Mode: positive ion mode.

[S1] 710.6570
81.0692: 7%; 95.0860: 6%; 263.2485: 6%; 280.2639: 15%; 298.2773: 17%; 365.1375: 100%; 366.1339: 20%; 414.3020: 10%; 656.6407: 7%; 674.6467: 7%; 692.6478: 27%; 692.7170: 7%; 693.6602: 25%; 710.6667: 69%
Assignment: Neutral losses: H2O to 692.6478. Low-mass fragments fit 95.0860 C7H11+. No formula scored well. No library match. Observed at 9.2 min.

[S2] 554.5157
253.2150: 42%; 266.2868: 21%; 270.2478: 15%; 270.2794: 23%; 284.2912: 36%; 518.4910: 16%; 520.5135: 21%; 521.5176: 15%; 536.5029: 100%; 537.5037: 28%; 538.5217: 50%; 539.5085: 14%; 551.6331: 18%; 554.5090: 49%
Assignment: Ion formula C34H68NO4+; adduct and structure open. A better scan would help confirm this. Observed at 9.4 min.

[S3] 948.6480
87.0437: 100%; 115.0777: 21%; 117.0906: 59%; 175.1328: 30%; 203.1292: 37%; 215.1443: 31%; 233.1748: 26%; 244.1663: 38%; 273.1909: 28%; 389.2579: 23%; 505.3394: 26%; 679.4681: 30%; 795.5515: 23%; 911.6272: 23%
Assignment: Low-mass fragments fit 87.0437 C4H7O2+. No formula scored well. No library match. Observed at 9.8 min.

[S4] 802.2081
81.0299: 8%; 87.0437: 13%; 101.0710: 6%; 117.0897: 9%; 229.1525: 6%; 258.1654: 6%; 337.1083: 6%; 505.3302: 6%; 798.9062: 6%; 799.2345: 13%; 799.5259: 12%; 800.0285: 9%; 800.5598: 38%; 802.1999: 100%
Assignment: Low-mass fragments fit 101.0710 C4H9N2O+, 87.0437 C4H7O2+. No formula scored well. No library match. Observed at 10.1 min.

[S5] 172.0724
130.0612: 100% C4H8N3O2+ loss of C2H2O; 131.0623: 3%; 159.1021: 4%; 172.0764: 14%
Assignment: Tentative composition C6H10N3O3+. (p = 0.74). Observed at 10.1 min.

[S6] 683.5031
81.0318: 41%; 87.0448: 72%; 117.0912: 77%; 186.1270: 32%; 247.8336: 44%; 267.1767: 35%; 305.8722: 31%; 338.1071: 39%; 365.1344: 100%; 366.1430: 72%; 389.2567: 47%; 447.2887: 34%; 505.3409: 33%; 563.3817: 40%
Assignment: Low-mass fragments fit 117.0912 C6H13O2+, 87.0448 C4H7O2+. No formula scored well. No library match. Observed at 10.2 min.

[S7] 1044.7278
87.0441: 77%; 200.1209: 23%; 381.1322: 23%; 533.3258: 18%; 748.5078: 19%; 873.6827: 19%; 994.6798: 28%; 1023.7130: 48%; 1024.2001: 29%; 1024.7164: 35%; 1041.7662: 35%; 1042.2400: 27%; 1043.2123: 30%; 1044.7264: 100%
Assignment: Low-mass fragments fit 87.0441 C4H7O2+. No formula scored well. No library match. Observed at 10.4 min.

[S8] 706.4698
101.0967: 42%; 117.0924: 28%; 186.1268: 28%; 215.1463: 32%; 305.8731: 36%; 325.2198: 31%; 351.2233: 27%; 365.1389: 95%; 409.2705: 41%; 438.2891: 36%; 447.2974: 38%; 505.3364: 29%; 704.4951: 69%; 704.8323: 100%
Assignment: Low-mass fragments fit 101.0967 C6H13O+. No formula scored well. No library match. Observed at 10.6 min.

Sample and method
Source: Homo sapiens
Mass spectrometer: maXis
Material: feces
Title: Danone fermentation study
